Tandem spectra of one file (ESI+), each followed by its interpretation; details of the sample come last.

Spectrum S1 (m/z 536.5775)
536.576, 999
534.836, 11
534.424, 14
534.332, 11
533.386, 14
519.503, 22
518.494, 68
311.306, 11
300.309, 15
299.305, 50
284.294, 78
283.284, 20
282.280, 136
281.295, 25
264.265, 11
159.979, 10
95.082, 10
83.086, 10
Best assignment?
Ion formula probably C36H74NO+. Eluted at 9.4 min.

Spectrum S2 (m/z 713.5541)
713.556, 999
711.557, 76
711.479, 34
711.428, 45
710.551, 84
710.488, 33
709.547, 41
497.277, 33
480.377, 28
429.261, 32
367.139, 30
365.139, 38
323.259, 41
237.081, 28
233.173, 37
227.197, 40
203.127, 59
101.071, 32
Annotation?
Ion formula probably C44H74NO6+. What was isolated is the M+1 isotope of that ion. Eluted at 9.4 min.

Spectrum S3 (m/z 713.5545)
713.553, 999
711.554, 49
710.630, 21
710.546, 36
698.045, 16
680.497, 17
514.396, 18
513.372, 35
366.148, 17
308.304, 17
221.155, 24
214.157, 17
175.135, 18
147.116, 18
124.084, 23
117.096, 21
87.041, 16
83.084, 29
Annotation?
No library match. No formula scored well. By mass alone: 147.116 C11H15+, 83.084 C6H11+. Eluted at 9.5 min.

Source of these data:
Organism: Homo sapiens
MS platform: maXis
Material: feces
Data set: Danone fermentation study
MassIVE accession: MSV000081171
